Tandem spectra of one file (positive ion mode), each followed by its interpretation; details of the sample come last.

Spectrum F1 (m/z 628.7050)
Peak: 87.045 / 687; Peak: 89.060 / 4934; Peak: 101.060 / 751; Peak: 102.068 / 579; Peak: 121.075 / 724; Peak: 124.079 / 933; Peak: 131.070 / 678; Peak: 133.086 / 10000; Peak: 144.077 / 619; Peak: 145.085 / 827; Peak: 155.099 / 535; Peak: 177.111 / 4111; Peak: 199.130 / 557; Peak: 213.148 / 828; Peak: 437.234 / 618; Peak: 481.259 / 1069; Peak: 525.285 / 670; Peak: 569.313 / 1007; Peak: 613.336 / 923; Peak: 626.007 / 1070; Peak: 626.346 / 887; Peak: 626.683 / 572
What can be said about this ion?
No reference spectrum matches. Formula: undetermined. Low-mass fragments fit 144.077 C5H10N3O2+, 89.060 C4H9O2+, 87.045 C4H7O2+. Retention time: 336 s.

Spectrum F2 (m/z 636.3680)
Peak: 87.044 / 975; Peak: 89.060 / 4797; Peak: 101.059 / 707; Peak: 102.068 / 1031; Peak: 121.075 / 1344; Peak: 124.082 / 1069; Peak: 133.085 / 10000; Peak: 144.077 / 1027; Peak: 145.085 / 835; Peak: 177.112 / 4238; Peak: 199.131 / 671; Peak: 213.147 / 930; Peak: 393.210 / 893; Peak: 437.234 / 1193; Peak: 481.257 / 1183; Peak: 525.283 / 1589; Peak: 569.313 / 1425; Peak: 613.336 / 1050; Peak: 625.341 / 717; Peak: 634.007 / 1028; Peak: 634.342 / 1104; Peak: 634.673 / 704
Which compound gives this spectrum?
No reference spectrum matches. Formula: undetermined. Low-mass fragments fit 89.060 C4H9O2+, 87.044 C4H7O2+. Retention time: 337 s.

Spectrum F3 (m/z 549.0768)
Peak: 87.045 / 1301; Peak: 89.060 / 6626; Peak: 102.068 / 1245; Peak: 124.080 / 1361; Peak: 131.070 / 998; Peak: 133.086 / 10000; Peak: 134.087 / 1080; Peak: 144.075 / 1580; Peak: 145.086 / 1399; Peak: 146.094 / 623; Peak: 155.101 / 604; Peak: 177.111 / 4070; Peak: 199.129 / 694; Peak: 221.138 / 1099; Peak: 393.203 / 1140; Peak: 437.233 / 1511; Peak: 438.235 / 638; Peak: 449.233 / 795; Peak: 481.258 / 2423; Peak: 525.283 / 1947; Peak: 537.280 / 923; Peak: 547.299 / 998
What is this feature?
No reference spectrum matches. Formula: undetermined. Low-mass fragments fit 89.060 C4H9O2+. Retention time: 337 s.

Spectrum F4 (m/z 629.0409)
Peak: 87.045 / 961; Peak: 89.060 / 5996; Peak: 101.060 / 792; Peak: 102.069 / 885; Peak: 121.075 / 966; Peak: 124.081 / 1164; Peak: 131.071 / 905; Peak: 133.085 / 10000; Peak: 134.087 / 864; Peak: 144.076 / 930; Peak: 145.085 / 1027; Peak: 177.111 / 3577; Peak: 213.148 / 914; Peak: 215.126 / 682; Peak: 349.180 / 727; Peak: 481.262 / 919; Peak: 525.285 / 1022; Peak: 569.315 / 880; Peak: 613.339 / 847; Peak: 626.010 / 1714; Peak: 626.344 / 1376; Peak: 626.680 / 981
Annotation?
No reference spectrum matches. Formula: undetermined. Low-mass fragments fit 144.076 C5H10N3O2+, 89.060 C4H9O2+, 87.045 C4H7O2+. Retention time: 338 s.

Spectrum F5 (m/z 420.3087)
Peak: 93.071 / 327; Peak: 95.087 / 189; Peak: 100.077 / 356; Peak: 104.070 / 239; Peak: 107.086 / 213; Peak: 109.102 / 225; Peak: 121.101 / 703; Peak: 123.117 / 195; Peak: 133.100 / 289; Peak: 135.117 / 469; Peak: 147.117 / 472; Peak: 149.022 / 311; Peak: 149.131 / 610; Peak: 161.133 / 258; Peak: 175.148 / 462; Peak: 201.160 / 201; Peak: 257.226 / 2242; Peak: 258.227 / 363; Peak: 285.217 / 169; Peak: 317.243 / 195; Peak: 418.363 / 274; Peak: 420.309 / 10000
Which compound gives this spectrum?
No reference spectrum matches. Formula: undetermined. Low-mass fragments fit 161.133 C12H17+, 147.117 C11H15+, 135.117 C10H15+, 123.117 C9H15+, 121.101 C9H13+, 109.102 C8H13+, 107.086 C8H11+, 104.070 C4H10NO2+, 95.087 C7H11+, 93.071 C7H9+. Retention time: 339 s.

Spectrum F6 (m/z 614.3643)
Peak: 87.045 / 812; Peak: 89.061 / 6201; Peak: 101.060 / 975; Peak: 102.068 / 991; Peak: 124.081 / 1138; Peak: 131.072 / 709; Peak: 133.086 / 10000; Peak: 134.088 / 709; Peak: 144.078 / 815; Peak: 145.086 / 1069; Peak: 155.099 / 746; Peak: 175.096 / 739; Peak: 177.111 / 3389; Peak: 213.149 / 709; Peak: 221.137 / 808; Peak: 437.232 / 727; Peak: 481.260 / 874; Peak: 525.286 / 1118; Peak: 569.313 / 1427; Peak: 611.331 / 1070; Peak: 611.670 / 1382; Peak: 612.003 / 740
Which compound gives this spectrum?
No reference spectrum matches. Formula: undetermined. Low-mass fragments fit 89.061 C4H9O2+, 87.045 C4H7O2+. Retention time: 340 s.

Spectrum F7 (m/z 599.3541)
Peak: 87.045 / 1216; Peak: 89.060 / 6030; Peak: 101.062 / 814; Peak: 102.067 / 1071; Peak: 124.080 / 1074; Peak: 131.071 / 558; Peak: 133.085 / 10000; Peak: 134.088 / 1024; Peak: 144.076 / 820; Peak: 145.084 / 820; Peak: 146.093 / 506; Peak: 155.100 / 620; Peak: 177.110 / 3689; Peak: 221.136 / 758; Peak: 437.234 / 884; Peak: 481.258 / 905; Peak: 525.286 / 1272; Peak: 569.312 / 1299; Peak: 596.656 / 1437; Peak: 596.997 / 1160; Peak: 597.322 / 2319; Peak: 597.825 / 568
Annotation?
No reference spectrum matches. Formula: undetermined. Low-mass fragments fit 144.076 C5H10N3O2+, 131.071 C6H11O3+, 89.060 C4H9O2+, 87.045 C4H7O2+. Retention time: 340 s.

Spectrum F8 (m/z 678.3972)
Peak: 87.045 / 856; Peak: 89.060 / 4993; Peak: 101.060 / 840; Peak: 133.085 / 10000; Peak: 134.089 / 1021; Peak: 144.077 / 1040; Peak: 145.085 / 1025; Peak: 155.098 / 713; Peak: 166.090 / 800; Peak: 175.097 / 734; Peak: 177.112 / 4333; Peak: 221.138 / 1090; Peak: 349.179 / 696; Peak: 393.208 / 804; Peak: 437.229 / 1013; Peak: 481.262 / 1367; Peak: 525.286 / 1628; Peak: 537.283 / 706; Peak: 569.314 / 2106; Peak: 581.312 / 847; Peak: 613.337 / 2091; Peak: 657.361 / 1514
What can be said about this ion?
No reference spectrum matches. Formula: undetermined. Low-mass fragments fit 144.077 C5H10N3O2+, 89.060 C4H9O2+, 87.045 C4H7O2+. Retention time: 342 s.

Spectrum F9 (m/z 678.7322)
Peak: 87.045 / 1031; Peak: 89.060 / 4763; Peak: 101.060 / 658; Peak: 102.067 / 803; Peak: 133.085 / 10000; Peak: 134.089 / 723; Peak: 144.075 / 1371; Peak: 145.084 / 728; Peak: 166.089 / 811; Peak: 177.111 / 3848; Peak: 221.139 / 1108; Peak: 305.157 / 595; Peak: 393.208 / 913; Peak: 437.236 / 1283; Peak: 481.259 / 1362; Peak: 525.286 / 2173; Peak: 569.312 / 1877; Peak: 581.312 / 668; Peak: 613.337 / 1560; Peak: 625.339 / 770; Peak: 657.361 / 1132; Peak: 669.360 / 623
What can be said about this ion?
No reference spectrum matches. Formula: undetermined. Low-mass fragments fit 89.060 C4H9O2+, 87.045 C4H7O2+. Retention time: 343 s.

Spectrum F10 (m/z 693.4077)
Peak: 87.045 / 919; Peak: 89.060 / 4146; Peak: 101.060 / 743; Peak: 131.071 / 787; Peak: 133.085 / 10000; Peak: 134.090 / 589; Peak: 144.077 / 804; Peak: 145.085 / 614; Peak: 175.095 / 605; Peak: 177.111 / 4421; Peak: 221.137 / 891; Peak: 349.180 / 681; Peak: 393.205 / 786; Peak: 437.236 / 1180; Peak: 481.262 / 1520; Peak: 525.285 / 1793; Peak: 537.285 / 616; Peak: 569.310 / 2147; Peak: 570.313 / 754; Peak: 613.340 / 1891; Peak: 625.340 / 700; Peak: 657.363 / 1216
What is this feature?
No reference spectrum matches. Formula: undetermined. Low-mass fragments fit 89.060 C4H9O2+, 87.045 C4H7O2+. Retention time: 344 s.

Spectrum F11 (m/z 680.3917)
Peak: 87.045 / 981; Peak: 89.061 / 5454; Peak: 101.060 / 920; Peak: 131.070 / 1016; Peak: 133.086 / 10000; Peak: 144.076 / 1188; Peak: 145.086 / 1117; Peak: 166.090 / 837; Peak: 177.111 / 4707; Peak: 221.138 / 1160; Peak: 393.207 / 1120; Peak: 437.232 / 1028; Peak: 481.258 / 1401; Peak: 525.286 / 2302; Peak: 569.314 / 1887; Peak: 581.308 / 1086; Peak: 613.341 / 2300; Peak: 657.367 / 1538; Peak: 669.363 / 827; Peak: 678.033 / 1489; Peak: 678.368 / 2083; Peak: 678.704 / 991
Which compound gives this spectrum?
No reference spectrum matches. Formula: undetermined. Low-mass fragments fit 101.060 C5H9O2+, 89.061 C4H9O2+, 87.045 C4H7O2+. Retention time: 345 s.

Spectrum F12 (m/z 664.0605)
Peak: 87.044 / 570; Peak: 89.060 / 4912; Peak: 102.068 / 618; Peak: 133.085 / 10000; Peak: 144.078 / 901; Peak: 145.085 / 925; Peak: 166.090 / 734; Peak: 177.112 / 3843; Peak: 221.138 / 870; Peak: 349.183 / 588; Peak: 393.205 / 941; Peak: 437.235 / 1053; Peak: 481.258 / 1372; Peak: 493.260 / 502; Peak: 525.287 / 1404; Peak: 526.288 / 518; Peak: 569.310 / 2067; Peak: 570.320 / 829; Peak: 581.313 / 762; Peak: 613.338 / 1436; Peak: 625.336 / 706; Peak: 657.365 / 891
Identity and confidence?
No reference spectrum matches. Formula: undetermined. Low-mass fragments fit 89.060 C4H9O2+, 87.044 C4H7O2+. Retention time: 346 s.

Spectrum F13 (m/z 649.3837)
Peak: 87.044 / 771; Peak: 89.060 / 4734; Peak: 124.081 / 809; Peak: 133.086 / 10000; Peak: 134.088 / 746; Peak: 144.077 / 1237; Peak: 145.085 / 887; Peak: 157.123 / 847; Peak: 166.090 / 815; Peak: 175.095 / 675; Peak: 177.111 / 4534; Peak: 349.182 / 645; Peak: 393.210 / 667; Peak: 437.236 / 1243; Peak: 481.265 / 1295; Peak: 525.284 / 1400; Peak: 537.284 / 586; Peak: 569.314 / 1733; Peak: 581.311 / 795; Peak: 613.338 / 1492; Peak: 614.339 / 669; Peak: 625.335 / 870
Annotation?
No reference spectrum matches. Formula: undetermined. Low-mass fragments fit 144.077 C5H10N3O2+, 89.060 C4H9O2+, 87.044 C4H7O2+. Retention time: 347 s.

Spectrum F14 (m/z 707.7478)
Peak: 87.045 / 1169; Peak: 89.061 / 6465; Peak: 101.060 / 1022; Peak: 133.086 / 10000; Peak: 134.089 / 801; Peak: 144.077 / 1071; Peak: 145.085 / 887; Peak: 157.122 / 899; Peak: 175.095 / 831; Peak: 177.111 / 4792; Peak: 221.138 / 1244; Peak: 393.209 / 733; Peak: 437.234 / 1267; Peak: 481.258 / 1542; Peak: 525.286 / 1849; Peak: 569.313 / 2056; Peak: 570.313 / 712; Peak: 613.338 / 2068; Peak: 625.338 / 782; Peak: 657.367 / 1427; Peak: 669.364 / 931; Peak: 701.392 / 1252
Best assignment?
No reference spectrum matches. Formula: undetermined. Low-mass fragments fit 89.061 C4H9O2+, 87.045 C4H7O2+. Retention time: 347 s.

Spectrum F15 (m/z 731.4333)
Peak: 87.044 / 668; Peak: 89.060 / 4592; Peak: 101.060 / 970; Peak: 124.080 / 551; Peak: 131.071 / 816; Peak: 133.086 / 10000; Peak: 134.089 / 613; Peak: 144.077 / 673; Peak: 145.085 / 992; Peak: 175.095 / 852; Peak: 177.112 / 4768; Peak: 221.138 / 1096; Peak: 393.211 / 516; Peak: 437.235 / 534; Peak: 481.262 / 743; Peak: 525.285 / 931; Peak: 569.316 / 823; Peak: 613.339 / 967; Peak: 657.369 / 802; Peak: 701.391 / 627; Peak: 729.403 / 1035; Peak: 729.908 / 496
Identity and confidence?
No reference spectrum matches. Formula: undetermined. Low-mass fragments fit 89.060 C4H9O2+, 87.044 C4H7O2+. Retention time: 348 s.

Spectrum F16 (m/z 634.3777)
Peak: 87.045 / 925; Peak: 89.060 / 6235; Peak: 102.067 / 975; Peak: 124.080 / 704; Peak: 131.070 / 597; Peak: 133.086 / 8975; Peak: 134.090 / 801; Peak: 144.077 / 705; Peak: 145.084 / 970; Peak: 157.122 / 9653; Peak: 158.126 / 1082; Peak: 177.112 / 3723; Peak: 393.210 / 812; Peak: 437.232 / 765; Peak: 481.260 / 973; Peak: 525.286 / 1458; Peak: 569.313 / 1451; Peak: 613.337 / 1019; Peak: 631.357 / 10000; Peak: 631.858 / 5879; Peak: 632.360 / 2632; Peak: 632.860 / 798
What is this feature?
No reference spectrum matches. Formula: undetermined. Low-mass fragments fit 144.077 C5H10N3O2+, 89.060 C4H9O2+, 87.045 C4H7O2+. Retention time: 348 s.

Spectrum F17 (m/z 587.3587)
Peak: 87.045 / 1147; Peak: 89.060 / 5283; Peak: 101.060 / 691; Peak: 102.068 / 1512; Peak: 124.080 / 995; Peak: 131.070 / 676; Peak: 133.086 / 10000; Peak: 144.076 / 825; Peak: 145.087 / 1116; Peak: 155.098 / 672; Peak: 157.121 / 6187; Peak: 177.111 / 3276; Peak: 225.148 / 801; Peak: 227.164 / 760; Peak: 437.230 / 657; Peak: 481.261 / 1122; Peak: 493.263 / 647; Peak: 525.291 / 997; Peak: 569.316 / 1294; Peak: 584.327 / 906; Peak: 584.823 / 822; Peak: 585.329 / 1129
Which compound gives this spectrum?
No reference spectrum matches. Formula: undetermined. Low-mass fragments fit 145.087 C7H13O3+, 89.060 C4H9O2+, 87.045 C4H7O2+. Retention time: 348 s.

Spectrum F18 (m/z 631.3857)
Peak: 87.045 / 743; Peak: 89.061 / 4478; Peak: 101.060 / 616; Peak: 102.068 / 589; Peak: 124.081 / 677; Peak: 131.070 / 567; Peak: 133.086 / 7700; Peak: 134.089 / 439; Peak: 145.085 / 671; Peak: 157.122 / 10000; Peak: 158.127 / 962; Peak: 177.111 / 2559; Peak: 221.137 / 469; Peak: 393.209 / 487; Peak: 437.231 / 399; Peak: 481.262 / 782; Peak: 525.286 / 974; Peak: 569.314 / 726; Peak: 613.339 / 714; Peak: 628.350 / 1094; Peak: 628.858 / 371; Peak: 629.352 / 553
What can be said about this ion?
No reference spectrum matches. Formula: undetermined. Low-mass fragments fit 89.061 C4H9O2+, 87.045 C4H7O2+. Retention time: 349 s.

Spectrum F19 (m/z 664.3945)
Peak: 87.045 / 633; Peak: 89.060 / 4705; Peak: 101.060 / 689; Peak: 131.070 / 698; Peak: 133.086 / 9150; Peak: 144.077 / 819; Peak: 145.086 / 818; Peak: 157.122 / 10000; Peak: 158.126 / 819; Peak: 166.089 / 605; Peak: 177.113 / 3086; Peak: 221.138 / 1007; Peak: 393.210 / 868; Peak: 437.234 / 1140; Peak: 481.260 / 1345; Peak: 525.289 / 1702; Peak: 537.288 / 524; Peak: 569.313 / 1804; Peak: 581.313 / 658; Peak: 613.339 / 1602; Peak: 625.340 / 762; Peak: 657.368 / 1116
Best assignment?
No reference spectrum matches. Formula: undetermined. Low-mass fragments fit 89.060 C4H9O2+, 87.045 C4H7O2+. Retention time: 349 s.

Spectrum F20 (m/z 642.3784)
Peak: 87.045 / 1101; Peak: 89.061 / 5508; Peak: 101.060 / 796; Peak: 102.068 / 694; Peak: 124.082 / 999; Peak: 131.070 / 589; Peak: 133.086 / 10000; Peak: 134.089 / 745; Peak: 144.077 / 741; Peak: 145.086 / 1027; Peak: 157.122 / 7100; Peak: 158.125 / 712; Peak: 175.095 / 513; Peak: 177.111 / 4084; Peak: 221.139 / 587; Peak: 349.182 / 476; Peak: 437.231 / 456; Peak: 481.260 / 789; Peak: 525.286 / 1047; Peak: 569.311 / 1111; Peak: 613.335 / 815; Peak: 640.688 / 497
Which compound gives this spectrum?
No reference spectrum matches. Formula: undetermined. Low-mass fragments fit 89.061 C4H9O2+, 87.045 C4H7O2+. Retention time: 350 s.

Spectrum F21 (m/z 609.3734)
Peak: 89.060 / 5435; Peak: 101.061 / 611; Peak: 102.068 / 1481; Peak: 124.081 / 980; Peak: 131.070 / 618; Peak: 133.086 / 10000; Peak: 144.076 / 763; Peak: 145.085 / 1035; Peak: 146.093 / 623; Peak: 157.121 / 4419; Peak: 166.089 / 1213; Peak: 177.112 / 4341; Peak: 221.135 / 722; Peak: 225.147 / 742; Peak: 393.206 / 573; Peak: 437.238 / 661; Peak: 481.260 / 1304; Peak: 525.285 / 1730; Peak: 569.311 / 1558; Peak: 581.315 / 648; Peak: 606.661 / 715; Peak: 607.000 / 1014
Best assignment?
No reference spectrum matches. Formula: undetermined. Low-mass fragments fit 144.076 C5H10N3O2+, 101.061 C5H9O2+, 89.060 C4H9O2+. Retention time: 350 s.

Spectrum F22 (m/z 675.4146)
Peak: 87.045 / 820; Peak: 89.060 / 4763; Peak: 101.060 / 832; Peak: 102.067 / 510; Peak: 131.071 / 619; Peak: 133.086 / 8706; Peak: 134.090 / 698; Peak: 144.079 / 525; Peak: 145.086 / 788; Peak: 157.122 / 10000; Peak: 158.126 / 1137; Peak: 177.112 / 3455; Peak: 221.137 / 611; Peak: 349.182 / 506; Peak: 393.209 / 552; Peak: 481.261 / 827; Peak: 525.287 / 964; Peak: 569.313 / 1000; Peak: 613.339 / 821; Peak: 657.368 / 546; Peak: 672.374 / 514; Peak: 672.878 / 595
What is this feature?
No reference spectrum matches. Formula: undetermined. Low-mass fragments fit 89.060 C4H9O2+, 87.045 C4H7O2+. Retention time: 351 s.

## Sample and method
Source given for the study: food metagenome
Acquired on: maXis
Method: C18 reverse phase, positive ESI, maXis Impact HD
Extract: ethanol-water
Data set: GFOP - Food - Plate1-26;28
Tags: Food, Global FoodOmics, GFOP, Beverage
